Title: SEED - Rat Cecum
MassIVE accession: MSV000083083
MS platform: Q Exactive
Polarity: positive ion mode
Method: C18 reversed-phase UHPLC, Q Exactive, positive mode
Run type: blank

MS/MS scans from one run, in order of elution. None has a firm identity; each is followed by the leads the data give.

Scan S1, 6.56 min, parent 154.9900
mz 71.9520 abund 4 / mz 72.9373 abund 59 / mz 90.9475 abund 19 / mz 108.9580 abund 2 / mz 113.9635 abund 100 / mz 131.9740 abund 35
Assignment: Reads as inorganic or metal-containing ion. (p = 0.80)

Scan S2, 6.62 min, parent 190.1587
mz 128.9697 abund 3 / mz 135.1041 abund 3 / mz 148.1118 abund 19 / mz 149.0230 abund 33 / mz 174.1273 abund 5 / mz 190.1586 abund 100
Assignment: Ion formula C13H20N+; adduct and structure open.

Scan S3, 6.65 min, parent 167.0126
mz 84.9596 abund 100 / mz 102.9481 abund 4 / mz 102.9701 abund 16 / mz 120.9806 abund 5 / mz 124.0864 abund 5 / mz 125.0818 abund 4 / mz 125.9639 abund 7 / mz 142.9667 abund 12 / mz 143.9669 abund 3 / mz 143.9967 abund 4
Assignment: Reads as inorganic or metal-containing ion. (p = 0.80)

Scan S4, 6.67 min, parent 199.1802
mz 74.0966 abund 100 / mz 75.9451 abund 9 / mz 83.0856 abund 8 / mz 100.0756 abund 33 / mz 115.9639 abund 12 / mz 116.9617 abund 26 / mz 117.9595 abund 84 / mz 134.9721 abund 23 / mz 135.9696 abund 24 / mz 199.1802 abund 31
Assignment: Ion C11H23N2O+, likely [M+H]+ of C11H22N2O; structure open.

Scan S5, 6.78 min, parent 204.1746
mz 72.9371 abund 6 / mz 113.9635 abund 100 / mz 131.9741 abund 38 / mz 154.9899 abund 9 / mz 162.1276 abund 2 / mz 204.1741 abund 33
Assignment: Ion formula probably C14H22N+. Another ion of the same compound would help confirm this. Some main peaks are unassigned, so the spectrum may be mixed.

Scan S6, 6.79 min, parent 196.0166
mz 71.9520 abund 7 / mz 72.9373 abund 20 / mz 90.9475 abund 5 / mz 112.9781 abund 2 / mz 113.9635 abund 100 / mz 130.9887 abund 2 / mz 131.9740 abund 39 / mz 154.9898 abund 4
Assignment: Reads as inorganic or metal-containing ion. (p = 0.80)

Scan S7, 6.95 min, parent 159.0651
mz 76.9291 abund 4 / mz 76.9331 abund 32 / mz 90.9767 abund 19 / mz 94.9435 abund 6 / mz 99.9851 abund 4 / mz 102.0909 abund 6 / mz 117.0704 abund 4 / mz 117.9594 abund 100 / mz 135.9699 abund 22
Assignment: Reads as inorganic or metal-containing ion. (p = 0.80)

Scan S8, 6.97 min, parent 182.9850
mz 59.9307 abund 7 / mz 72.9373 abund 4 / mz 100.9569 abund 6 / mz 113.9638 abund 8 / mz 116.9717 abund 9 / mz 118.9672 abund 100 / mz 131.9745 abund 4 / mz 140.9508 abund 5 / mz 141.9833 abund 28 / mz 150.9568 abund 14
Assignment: Reads as inorganic or metal-containing ion. (p = 0.80)

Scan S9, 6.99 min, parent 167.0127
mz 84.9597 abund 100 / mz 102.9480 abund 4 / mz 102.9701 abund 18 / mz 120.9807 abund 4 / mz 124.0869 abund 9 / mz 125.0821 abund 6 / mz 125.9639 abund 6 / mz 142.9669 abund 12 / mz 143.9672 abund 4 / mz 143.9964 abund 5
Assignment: Reads as inorganic or metal-containing ion. (p = 0.80)

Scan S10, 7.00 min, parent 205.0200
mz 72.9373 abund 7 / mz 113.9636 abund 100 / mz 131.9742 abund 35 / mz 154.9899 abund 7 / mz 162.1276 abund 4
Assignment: Reads as inorganic or metal-containing ion. (p = 0.80)

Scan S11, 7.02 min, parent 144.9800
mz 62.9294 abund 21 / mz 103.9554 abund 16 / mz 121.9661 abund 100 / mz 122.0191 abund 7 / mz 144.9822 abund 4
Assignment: Reads as inorganic or metal-containing ion. A better scan would help confirm this. (p = 0.78)

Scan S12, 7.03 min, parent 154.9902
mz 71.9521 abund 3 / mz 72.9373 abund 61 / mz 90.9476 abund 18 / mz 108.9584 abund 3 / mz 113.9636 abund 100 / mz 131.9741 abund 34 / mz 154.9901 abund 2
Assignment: Reads as inorganic or metal-containing ion. (p = 0.80)

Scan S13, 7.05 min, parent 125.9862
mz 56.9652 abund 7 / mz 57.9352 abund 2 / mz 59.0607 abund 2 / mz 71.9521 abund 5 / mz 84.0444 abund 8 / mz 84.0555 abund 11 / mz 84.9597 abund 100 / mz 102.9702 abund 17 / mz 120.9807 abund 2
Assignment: Probably not a sample metabolite as such: calcium adduct ion, CaC3H4NO2+. (p = 0.65)

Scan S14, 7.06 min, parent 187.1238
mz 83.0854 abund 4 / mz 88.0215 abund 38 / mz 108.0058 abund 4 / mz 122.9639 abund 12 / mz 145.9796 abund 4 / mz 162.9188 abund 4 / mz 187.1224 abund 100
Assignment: Ion formula probably C12H15N2+. A better scan would help confirm this.

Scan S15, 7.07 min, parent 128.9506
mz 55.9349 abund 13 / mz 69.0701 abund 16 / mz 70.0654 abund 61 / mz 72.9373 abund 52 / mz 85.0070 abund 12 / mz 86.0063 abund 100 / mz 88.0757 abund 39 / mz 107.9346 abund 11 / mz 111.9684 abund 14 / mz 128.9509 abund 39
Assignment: Probably not a sample metabolite as such: iron adduct ion, FeC2H3NO2+. A better scan would help confirm this. (p = 0.95)

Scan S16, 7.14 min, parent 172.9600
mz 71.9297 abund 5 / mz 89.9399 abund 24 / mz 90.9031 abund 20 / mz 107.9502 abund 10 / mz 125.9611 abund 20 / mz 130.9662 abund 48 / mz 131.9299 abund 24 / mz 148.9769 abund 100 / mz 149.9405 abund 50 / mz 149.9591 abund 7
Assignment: Reads as inorganic or metal-containing ion. (p = 0.80)

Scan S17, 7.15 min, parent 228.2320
mz 58.0200 abund 5 / mz 60.0446 abund 6 "C2H6NO+" / mz 228.2323 abund 100 "C14H30NO+ precursor"
Assignment: Ion formula C14H30NO+; adduct and structure open. A better scan would help confirm this. (p = 0.91).
Candidates for C14H29NO [M+H]+, with the chance of each: CC(=O)NCCCCCCCCCC(C)C (in silico): 0.08; N-dodecylacetamide, CCCCCCCCCCCCNC(C)=O: 0.04; not listed: 0.88

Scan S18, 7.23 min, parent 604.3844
mz 87.0443 abund 24 "C4H7O2+" / mz 121.0648 abund 10 "C8H9O+" / mz 163.0751 abund 8 "C10H11O2+" / mz 177.1273 abund 100 "C12H17O+" / mz 207.1015 abund 52 "C12H15O3+" / mz 263.1651 abund 30 "C16H23O3+" / mz 414.2129 abund 5 "C20H32NO8+" / mz 416.3604 abund 6 / mz 581.0948 abund 6
Assignment: Likely Cc1cc(CCC(=O)OCCOCCOCCOC(=O)CCc2cc(C)c(O)c(C(C)(C)C)c2)cc(C(C)(C)C)c1O (C34H50O8, [M+NH4]+). Likely class: Benzene and substituted derivatives. (p = 0.84).
Candidates for C34H50O8 [M+NH4]+, with the chance of each: Cc1cc(CCC(=O)OCCOCCOCCOC(=O)CCc2cc(C)c(O)c(C(C)(C)C)c2)cc(C(C)(C)C)c1O: 0.84; not listed: 0.16

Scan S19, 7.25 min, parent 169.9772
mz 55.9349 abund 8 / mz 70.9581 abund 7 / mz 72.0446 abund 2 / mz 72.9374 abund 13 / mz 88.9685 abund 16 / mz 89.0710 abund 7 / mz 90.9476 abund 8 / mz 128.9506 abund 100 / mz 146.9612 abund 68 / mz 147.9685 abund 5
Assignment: Reads as inorganic or metal-containing ion. (p = 0.80)

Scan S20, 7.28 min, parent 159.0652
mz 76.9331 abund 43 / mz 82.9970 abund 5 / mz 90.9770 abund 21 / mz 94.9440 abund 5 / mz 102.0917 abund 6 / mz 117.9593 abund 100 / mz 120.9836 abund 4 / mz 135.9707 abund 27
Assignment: Reads as inorganic or metal-containing ion. (p = 0.80)

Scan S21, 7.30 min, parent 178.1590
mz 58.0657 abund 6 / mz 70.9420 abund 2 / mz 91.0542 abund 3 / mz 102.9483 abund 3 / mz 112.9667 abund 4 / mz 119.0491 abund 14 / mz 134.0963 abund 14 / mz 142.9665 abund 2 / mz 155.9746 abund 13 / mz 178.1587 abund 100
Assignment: Ion formula probably C12H20N+.

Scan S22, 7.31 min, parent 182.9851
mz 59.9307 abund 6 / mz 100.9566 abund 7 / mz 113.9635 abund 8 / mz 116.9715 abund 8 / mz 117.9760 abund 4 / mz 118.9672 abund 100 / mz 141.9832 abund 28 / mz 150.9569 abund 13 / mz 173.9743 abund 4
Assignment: Reads as inorganic or metal-containing ion. (p = 0.80)

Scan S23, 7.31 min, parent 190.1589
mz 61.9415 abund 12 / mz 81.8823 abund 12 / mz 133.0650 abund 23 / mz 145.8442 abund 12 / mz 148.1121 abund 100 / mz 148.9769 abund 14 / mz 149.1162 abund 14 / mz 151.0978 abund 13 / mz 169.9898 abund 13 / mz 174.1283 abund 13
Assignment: Ion formula probably C13H20N+. Some main peaks are unassigned, so the spectrum may be mixed.

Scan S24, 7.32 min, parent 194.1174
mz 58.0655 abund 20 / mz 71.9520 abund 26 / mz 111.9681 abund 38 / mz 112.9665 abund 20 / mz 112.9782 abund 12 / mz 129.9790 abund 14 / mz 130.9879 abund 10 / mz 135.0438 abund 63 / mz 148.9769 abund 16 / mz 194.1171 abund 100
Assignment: Ion C11H16NO2+, likely [M]+ of C11H16NO2; structure open.

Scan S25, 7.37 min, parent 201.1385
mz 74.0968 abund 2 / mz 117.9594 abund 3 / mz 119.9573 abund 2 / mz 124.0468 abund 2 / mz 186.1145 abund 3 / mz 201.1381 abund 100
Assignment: Ion formula C13H17N2+; adduct and structure open. A better scan would help confirm this.

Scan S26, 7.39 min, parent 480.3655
mz 60.9775 abund 6 / mz 201.7824 abund 6 / mz 292.2243 abund 36 "C16H31NNaO2+" / mz 480.3646 abund 100 "C26H51NNaO5+ precursor"
Assignment: Ion formula probably C26H51NNaO5+. (p = 0.89)

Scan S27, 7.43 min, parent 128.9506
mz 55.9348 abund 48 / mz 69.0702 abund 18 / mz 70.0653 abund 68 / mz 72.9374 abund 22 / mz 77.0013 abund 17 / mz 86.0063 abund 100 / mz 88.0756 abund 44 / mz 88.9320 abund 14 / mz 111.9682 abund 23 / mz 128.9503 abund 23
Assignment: Probably not a sample metabolite as such: iron adduct ion, FeC2H3NO2+. A better scan would help confirm this. (p = 0.95)

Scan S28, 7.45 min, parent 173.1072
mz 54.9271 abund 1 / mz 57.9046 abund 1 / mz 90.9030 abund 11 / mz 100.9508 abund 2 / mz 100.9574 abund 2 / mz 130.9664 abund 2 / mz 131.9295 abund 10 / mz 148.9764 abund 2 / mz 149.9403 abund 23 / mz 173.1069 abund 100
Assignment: Reads as inorganic or metal-containing ion. (p = 0.80)

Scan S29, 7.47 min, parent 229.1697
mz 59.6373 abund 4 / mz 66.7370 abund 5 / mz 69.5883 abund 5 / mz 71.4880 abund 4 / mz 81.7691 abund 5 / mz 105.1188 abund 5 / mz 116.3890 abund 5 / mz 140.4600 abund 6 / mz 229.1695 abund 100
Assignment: Ion formula probably C15H21N2+. A better scan would help confirm this.

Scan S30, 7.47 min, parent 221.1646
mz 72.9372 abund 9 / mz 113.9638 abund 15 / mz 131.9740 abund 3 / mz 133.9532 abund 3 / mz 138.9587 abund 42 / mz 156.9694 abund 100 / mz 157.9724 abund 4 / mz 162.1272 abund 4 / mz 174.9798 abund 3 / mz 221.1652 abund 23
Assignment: Reads as inorganic or metal-containing ion. (p = 0.80)
